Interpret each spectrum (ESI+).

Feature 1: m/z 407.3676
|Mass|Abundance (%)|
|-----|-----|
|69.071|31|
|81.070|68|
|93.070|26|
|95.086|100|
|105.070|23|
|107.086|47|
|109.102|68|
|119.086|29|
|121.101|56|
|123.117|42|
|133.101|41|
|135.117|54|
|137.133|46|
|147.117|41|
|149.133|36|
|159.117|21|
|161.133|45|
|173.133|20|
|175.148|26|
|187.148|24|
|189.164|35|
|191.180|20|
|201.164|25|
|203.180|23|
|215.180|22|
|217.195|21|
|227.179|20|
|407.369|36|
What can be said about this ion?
Low-mass fragments fit 109.102 C8H13+, 95.086 C7H11+, 81.070 C6H9+. RT 7.2 min.

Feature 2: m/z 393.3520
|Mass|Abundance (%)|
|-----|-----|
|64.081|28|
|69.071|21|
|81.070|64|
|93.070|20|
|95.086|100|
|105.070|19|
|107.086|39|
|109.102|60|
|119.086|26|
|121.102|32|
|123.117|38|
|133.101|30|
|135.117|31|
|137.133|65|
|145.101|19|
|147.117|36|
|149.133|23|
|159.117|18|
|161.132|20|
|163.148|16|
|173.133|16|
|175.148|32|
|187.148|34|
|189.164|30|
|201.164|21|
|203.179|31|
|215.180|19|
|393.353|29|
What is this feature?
Low-mass fragments fit 137.133 C10H17+, 95.086 C7H11+, 81.070 C6H9+. RT 7.2 min.

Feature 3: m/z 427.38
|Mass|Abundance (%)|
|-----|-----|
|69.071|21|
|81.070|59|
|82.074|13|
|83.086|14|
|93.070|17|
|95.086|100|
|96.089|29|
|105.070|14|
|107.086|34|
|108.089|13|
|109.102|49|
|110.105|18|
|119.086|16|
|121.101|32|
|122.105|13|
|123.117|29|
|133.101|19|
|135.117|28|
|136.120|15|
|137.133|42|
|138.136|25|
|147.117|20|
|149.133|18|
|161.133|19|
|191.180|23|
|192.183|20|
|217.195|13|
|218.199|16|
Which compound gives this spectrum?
Low-mass fragments fit 109.102 C8H13+, 95.086 C7H11+, 81.070 C6H9+. RT 7.2 min.

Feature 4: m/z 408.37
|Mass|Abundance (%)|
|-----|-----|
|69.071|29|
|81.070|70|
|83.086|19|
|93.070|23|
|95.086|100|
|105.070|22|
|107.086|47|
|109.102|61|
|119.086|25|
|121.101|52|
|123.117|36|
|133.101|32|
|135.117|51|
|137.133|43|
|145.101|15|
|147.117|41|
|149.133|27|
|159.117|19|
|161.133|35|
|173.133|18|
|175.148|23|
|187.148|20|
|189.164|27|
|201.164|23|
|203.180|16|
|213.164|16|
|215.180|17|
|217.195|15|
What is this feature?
Ion formula probably C30H47+. What was isolated is the M+1 isotope of that ion. (p = 0.89). RT 7.2 min.

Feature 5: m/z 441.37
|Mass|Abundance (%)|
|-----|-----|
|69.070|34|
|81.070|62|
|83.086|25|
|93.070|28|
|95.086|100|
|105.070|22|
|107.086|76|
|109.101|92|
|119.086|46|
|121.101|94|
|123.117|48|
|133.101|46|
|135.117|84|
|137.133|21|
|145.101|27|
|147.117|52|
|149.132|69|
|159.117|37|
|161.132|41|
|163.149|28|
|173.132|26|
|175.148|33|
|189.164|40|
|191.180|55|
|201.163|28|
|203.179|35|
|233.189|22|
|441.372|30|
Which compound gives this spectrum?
Low-mass fragments fit 109.101 C8H13+, 107.086 C8H11+, 95.086 C7H11+. RT 7.2 min.

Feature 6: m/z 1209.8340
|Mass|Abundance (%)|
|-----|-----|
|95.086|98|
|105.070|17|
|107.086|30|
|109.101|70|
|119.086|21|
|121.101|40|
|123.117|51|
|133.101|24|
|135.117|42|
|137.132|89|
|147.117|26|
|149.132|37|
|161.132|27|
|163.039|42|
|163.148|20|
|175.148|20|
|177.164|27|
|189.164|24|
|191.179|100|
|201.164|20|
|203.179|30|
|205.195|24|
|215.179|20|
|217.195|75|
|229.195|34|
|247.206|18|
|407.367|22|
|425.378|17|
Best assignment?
Low-mass fragments fit 137.132 C10H17+, 109.101 C8H13+, 95.086 C7H11+. RT 7.2 min.

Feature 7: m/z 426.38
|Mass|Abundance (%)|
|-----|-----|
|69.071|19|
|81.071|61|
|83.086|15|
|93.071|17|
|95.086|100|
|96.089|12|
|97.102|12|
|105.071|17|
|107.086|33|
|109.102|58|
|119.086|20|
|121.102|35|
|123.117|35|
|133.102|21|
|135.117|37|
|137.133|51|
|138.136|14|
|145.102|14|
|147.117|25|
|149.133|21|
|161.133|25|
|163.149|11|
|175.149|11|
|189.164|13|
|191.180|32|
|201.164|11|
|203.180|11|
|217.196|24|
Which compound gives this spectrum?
Low-mass fragments fit 109.102 C8H13+, 95.086 C7H11+, 81.071 C6H9+. RT 7.2 min.

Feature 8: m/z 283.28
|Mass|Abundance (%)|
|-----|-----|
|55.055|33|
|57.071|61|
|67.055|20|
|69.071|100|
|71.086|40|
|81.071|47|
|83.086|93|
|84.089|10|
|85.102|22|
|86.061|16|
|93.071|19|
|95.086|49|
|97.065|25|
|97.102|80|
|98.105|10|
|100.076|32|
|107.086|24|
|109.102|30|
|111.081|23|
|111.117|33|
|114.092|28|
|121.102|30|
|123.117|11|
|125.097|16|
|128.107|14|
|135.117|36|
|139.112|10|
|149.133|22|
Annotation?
Low-mass fragments fit 83.086 C6H11+, 81.071 C6H9+, 69.071 C5H9+. RT 7.3 min.

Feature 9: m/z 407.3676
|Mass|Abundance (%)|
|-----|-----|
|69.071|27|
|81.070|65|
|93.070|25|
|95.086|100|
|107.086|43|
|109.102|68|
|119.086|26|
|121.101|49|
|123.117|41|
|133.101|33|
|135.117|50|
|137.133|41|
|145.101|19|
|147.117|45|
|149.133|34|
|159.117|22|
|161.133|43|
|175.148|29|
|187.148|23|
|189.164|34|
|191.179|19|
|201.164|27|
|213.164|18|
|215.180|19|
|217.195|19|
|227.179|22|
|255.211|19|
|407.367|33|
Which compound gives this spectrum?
Low-mass fragments fit 109.102 C8H13+, 95.086 C7H11+, 81.070 C6H9+. RT 7.3 min.

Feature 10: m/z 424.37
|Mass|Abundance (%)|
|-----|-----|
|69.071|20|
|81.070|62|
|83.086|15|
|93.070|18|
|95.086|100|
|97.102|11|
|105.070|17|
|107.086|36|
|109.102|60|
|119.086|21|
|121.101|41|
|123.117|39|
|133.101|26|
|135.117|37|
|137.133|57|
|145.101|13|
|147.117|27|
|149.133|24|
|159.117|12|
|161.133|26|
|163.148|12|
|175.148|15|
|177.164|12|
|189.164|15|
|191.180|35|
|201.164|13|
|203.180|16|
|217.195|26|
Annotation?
Low-mass fragments fit 109.102 C8H13+, 95.086 C7H11+, 81.070 C6H9+. RT 7.3 min.

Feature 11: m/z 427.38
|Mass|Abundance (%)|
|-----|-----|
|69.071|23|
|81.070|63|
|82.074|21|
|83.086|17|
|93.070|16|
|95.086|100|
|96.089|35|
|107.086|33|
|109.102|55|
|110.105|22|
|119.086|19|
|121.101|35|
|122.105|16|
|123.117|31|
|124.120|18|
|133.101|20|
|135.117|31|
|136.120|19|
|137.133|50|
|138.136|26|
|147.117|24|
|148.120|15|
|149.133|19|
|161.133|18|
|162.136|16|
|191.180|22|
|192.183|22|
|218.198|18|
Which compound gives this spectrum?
Low-mass fragments fit 109.102 C8H13+, 95.086 C7H11+, 81.070 C6H9+. RT 7.3 min.

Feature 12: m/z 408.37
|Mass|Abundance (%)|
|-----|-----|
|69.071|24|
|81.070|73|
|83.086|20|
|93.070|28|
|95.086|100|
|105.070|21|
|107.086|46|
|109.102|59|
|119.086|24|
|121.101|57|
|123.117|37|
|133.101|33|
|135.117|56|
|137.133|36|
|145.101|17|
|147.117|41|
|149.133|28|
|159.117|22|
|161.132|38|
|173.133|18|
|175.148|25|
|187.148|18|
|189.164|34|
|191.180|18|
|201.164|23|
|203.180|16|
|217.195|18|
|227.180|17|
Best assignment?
Ion formula C30H47+; adduct and structure open. What was isolated is the M+1 isotope of that ion. (p = 0.90). RT 7.3 min.

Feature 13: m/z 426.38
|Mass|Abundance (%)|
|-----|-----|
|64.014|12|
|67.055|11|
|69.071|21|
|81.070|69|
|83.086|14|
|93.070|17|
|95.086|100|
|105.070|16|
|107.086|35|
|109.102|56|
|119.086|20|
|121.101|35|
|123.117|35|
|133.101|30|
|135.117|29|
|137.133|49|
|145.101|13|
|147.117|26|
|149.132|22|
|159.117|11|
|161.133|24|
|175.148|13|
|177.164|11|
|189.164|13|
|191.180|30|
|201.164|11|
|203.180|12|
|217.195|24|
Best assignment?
Low-mass fragments fit 109.102 C8H13+, 95.086 C7H11+, 81.070 C6H9+. RT 7.3 min.

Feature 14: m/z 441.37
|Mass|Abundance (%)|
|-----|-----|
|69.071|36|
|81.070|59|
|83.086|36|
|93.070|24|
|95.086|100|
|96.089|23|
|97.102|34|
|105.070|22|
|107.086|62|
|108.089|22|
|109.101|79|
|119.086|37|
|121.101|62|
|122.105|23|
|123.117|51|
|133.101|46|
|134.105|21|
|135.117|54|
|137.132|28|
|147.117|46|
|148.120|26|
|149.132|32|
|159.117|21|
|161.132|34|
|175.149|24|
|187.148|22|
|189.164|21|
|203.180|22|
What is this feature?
Low-mass fragments fit 109.101 C8H13+, 107.086 C8H11+, 95.086 C7H11+. RT 7.3 min.

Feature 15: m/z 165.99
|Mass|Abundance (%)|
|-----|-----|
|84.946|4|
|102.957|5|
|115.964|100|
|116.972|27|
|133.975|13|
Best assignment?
Likely inorganic or metal-containing ion. (p = 0.80). RT 7.3 min.

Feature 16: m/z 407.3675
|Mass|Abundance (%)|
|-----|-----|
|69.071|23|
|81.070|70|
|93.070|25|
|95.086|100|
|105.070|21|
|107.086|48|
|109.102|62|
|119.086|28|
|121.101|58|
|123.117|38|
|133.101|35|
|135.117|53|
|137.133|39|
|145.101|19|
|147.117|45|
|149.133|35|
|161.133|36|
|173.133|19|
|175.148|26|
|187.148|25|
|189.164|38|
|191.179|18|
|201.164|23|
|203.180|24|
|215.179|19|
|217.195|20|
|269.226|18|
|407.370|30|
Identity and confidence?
Low-mass fragments fit 109.102 C8H13+, 95.086 C7H11+, 81.070 C6H9+. RT 7.3 min.

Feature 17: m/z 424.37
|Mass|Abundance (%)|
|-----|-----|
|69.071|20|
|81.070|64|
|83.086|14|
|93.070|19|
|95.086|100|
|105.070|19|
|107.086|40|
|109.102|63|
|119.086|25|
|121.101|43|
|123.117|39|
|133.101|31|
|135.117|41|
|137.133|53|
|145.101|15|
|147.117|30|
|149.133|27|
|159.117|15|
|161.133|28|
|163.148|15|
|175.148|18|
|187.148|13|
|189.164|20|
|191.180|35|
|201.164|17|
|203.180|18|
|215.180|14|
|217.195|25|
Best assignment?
Low-mass fragments fit 109.102 C8H13+, 95.086 C7H11+, 81.070 C6H9+. RT 7.3 min.

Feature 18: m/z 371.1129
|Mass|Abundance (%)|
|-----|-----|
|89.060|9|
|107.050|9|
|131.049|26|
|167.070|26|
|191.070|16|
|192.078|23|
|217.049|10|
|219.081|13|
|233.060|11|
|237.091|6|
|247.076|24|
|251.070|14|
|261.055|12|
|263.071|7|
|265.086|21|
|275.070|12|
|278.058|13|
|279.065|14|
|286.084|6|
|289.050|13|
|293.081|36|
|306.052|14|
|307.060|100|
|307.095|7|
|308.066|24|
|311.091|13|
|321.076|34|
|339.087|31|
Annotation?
Low-mass fragments fit 107.050 C7H7O+, 89.060 C4H9O2+. RT 7.3 min.

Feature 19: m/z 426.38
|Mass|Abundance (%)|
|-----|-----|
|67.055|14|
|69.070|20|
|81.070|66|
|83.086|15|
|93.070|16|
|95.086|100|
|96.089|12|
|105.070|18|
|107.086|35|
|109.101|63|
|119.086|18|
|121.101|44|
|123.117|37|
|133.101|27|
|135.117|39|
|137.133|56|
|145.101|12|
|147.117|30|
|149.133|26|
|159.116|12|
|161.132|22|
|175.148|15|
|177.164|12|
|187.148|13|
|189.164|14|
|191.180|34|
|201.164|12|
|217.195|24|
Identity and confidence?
Low-mass fragments fit 109.101 C8H13+, 95.086 C7H11+, 81.070 C6H9+. RT 7.4 min.

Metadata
Species: Euphorbiaceae
Acquired on: Q-Exactive Plus
Preparation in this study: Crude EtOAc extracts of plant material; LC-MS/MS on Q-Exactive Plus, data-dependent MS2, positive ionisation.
Setting: New Caledonia
Method: Q-Exactive Plus, ddMS2, positive mode
Extract: ethyl acetate
Material: plant crude extract
Study: New Caledonian Euphorbiaceae part2
Accession: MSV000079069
